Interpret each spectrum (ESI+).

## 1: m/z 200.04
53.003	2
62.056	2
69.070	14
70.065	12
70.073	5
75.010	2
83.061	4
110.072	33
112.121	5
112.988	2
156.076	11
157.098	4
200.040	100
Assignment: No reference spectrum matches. No confident formula. tR 12.0 min.

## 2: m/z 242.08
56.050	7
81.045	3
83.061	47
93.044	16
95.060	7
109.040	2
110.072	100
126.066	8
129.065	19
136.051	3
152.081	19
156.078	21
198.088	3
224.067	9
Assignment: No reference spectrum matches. No confident formula. Low-mass fragments fit 152.081 C7H10N3O+, 126.066 C5H8N3O+, 110.072 C5H8N3+, 95.060 C5H7N2+, 93.044 C5H5N2+, 83.061 C4H7N2+, 56.050 C3H6N+. tR 12.1 min.

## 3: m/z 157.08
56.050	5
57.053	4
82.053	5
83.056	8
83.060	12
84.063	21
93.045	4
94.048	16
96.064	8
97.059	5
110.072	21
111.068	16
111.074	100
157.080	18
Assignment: Composition C6H10N3O2+; not identified further. The selected precursor is its M+1 isotope peak. tR 12.2 min.

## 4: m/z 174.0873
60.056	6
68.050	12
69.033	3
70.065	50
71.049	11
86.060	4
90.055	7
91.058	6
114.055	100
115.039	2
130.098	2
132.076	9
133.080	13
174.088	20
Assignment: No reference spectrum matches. No confident formula. Low-mass fragments fit 114.055 C5H8NO2+, 90.055 C3H8NO2+, 71.049 C4H7O+, 70.065 C4H8N+, 68.050 C4H6N+. tR 12.1 min.

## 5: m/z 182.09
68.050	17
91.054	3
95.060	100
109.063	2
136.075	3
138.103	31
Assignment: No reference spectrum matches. No confident formula. Low-mass fragments fit 68.050 C4H6N+. tR 12.2 min.

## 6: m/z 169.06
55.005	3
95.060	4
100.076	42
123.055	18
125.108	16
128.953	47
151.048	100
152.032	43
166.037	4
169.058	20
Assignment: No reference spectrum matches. No confident formula. Low-mass fragments fit 100.076 C5H10NO+. tR 12.2 min.

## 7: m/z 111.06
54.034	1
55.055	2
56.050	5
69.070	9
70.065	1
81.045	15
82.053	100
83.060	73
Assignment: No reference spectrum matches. No confident formula. tR 12.2 min.

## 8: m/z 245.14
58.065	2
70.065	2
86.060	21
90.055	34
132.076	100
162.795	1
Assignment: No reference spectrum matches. No confident formula. Low-mass fragments fit 86.060 C4H8NO+. tR 12.1 min.

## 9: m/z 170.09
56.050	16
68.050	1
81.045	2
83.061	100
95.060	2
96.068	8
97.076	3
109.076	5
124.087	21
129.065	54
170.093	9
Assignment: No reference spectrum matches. No confident formula. Low-mass fragments fit 56.050 C3H6N+. tR 12.1 min.

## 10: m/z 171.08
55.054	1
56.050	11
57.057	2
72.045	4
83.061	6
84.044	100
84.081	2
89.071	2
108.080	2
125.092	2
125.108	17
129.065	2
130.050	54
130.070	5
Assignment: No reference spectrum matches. No confident formula. tR 12.2 min.

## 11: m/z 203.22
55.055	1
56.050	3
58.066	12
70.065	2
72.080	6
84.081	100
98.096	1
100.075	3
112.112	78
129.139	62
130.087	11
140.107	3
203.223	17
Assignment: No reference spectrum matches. No confident formula. tR 12.0 min.

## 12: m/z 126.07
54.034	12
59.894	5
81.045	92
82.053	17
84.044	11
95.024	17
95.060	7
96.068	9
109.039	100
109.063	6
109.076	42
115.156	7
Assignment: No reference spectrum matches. No confident formula. tR 12.2 min.

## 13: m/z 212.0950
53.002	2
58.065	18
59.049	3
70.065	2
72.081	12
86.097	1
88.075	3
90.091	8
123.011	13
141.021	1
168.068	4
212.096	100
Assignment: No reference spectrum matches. No confident formula. Low-mass fragments fit 90.091 C4H12NO+, 88.075 C4H10NO+, 72.081 C4H10N+, 70.065 C4H8N+, 59.049 C3H7O+, 58.065 C3H8N+. tR 12.0 min.

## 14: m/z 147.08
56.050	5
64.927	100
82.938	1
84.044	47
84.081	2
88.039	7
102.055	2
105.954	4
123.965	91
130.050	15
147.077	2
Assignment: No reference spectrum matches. No confident formula. tR 12.1 min.

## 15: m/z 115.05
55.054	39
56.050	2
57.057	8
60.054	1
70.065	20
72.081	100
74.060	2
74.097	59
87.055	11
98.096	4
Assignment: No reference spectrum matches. No confident formula. Low-mass fragments fit 87.055 C3H7N2O+. tR 12.1 min.

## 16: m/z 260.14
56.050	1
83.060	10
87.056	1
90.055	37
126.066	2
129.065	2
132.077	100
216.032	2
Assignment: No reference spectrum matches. No confident formula. Low-mass fragments fit 90.055 C3H8NO2+, 83.060 C4H7N2+. tR 12.1 min.

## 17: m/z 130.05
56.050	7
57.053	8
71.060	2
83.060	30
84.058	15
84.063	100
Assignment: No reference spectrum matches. No confident formula. Low-mass fragments fit 56.050 C3H6N+. tR 12.2 min.

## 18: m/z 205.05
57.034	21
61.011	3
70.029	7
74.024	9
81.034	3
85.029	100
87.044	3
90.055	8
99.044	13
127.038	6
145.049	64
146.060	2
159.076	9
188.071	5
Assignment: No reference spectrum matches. No confident formula. Low-mass fragments fit 99.044 C5H7O2+, 90.055 C3H8NO2+, 85.029 C4H5O2+, 74.024 C2H4NO2+, 70.029 C3H4NO+, 57.034 C3H5O+. tR 12.0 min.

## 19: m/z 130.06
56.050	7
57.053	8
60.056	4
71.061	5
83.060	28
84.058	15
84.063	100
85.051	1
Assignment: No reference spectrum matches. No confident formula. Low-mass fragments fit 83.060 C4H7N2+, 71.061 C3H7N2+, 56.050 C3H6N+. tR 12.1 min.

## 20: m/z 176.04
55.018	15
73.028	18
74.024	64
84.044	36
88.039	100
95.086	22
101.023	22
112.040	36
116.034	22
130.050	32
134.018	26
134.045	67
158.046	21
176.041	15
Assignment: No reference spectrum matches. No confident formula. Low-mass fragments fit 55.018 C3H3O+. tR 12.2 min.

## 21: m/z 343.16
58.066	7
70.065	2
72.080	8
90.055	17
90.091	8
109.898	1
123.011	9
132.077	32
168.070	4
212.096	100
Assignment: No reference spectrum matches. No confident formula. Low-mass fragments fit 90.091 C4H12NO+, 90.055 C3H8NO2+, 72.080 C4H10N+, 58.066 C3H8N+. tR 12.0 min.

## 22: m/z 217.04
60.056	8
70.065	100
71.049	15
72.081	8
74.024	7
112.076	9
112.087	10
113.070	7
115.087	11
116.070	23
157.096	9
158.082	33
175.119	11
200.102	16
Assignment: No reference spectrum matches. No confident formula. Low-mass fragments fit 74.024 C2H4NO2+, 70.065 C4H8N+. tR 12.0 min.

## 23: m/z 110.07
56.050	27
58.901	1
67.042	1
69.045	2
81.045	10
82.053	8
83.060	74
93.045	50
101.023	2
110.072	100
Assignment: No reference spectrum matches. No confident formula. Low-mass fragments fit 93.045 C5H5N2+, 83.060 C4H7N2+, 81.045 C4H5N2+, 56.050 C3H6N+. tR 12.2 min.

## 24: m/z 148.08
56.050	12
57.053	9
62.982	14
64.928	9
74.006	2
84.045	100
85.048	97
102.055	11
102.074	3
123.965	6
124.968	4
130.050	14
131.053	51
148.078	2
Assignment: Ion formula probably C5H11N2O3+. The selected precursor is its M+1 isotope peak. tR 12.2 min.

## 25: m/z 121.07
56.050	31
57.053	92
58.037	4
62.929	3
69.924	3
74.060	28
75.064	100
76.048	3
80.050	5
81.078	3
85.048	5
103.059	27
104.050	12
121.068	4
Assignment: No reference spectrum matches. No confident formula. tR 12.1 min.

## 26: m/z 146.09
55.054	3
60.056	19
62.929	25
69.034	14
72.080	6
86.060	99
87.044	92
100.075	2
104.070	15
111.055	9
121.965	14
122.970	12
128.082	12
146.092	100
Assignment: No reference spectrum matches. No confident formula. tR 12.2 min.

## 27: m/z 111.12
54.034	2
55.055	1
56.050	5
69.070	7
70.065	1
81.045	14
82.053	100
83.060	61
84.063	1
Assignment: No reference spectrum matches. No confident formula. tR 12.1 min.

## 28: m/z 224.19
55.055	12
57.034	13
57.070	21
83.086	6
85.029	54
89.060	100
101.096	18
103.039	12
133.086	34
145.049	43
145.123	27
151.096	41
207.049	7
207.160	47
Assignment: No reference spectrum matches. No confident formula. tR 12.1 min.

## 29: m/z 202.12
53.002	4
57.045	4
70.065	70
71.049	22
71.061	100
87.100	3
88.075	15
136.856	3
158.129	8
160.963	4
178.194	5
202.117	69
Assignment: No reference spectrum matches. No confident formula. Low-mass fragments fit 158.129 C7H16N3O+, 88.075 C4H10NO+, 71.061 C3H7N2+, 71.049 C4H7O+, 70.065 C4H8N+. tR 12.2 min.

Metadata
Species: Homo sapiens
Acquired on: Q Exactive
This injection: smoking: NonSmoker; clinical group: resistant hypertension patients; material: urine; extract: chloroform/methanol/water (1:3:1); method: pHILIC, Q Exactive, positive mode MS/MS
Study: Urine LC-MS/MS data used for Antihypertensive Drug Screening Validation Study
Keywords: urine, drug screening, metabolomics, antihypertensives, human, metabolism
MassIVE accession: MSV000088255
